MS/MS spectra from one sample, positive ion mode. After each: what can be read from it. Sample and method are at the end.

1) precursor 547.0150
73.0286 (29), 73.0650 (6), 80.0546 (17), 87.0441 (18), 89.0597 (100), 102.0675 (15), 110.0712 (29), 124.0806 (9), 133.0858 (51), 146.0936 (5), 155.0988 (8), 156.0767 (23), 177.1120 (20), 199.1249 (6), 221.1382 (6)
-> Low-mass fragments fit 156.0767 C6H10N3O2+, 110.0712 C5H8N3+, 89.0597 C4H9O2+, 87.0441 C4H7O2+, 73.0650 C4H9O+, 73.0286 C3H5O2+. RT 2.8 min.

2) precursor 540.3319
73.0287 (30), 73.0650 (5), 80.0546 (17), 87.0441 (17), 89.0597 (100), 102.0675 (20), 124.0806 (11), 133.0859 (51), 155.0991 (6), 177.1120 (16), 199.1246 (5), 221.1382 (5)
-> Low-mass fragments fit 89.0597 C4H9O2+, 87.0441 C4H7O2+, 73.0287 C3H5O2+. RT 2.9 min.

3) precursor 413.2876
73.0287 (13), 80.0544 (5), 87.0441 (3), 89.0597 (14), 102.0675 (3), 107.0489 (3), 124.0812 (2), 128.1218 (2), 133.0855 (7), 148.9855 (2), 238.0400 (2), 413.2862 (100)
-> Best ion formula, uncertain: C26H38NO3+. The selected precursor is its M+1 isotope peak. RT 2.9 min.

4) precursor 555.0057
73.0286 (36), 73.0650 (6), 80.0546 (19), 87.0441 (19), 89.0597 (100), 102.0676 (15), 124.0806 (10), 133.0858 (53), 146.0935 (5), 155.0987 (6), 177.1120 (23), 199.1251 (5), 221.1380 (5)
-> Low-mass fragments fit 89.0597 C4H9O2+, 87.0441 C4H7O2+, 73.0650 C4H9O+, 73.0286 C3H5O2+. RT 2.9 min.

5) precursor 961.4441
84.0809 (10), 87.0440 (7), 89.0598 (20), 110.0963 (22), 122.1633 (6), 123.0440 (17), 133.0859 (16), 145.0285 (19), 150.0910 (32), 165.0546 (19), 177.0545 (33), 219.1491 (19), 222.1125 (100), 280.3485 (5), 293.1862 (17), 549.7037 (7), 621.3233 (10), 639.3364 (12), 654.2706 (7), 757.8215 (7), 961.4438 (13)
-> Low-mass fragments fit 150.0910 C9H12NO+, 123.0440 C7H7O2+, 110.0963 C7H12N+, 89.0598 C4H9O2+, 87.0440 C4H7O2+, 84.0809 C5H10N+. RT 2.9 min.

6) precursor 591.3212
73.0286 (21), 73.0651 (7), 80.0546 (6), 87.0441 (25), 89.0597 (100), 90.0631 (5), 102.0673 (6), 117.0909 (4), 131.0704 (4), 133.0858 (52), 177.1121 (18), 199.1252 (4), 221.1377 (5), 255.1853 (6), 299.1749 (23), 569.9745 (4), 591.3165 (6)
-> Low-mass fragments fit 89.0597 C4H9O2+, 87.0441 C4H7O2+, 73.0651 C4H9O+, 73.0286 C3H5O2+. RT 2.9 min.

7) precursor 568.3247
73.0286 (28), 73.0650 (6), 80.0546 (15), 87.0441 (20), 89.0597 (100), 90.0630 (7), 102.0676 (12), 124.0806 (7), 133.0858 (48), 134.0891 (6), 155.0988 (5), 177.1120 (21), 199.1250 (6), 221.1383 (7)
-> Low-mass fragments fit 89.0597 C4H9O2+, 87.0441 C4H7O2+, 73.0650 C4H9O+, 73.0286 C3H5O2+. RT 2.9 min.

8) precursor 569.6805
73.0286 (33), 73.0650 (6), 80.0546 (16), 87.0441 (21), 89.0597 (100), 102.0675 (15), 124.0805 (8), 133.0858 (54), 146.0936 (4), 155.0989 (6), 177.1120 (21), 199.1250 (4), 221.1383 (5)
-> Low-mass fragments fit 89.0597 C4H9O2+, 87.0441 C4H7O2+, 73.0650 C4H9O+, 73.0286 C3H5O2+. RT 2.9 min.

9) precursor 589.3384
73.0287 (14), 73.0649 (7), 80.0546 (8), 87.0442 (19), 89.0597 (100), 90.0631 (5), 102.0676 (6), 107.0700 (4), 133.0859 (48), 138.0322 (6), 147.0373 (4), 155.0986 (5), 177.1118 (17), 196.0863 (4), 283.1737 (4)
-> Low-mass fragments fit 89.0597 C4H9O2+, 87.0442 C4H7O2+, 73.0649 C4H9O+, 73.0287 C3H5O2+. RT 2.9 min.

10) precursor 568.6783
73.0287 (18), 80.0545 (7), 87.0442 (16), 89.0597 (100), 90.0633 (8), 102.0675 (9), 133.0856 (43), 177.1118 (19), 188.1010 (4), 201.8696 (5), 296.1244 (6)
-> Low-mass fragments fit 89.0597 C4H9O2+, 87.0442 C4H7O2+, 73.0287 C3H5O2+. RT 3.0 min.

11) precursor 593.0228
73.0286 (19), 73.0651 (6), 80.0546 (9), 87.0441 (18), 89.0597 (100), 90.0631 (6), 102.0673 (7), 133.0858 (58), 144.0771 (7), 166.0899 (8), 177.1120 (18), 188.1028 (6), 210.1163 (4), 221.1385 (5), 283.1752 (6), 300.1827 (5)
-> Low-mass fragments fit 144.0771 C5H10N3O2+, 89.0597 C4H9O2+, 87.0441 C4H7O2+, 73.0651 C4H9O+, 73.0286 C3H5O2+. RT 3.0 min.

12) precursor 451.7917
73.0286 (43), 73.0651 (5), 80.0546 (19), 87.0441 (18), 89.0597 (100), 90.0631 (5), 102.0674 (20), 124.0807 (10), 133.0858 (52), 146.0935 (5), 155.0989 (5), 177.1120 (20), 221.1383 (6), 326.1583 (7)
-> Low-mass fragments fit 89.0597 C4H9O2+, 87.0441 C4H7O2+, 73.0651 C4H9O+, 73.0286 C3H5O2+. RT 3.0 min.

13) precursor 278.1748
86.0965 (100, C5H12N+), 112.0756 (13, C6H10NO+), 149.0597 (8, C9H9O2+), 168.1382 (10, C10H18NO+), 193.0856 (4, C11H13O3+), 278.1749 (67, C16H24NO3+ (precursor))
-> Tentatively O=C(CCCCc1ccc(O)c(O)c1)N1CCCCC1 or a related isomer (C16H23NO3, [M+H]+). Class: Piperidines. RT 3.0 min.
Ranked candidates for C16H23NO3 [M+H]+: O=C(CCCCc1ccc(O)c(O)c1)N1CCCCC1 47% | something else 53%

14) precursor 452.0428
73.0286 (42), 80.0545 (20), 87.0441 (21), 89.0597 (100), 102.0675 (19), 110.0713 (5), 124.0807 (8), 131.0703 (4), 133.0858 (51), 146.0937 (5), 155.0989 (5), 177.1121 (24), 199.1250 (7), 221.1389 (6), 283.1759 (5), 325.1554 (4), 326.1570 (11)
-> Low-mass fragments fit 110.0713 C5H8N3+, 89.0597 C4H9O2+, 87.0441 C4H7O2+, 73.0286 C3H5O2+. RT 3.0 min.

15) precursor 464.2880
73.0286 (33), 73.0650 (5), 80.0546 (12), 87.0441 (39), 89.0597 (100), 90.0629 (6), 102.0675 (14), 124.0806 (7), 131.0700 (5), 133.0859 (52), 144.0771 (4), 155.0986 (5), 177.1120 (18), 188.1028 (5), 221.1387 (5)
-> Low-mass fragments fit 89.0597 C4H9O2+, 87.0441 C4H7O2+, 73.0286 C3H5O2+. RT 3.0 min.

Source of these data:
Organisms in the study include: Homo sapiens, Solanum lycopersicum
Mass spectrometer: Q Exactive
Preparation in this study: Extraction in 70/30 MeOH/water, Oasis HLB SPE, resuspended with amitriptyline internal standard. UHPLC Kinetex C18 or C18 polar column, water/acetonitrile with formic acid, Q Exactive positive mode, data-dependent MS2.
Material: human fecal extract
Group: mixture percent fecal 1_fecal 2_tomato_serum: 100_0_0_0
Extract: 70/30 methanol/water, SPE
Method: C18 chromatography, positive mode, Q Exactive
Project: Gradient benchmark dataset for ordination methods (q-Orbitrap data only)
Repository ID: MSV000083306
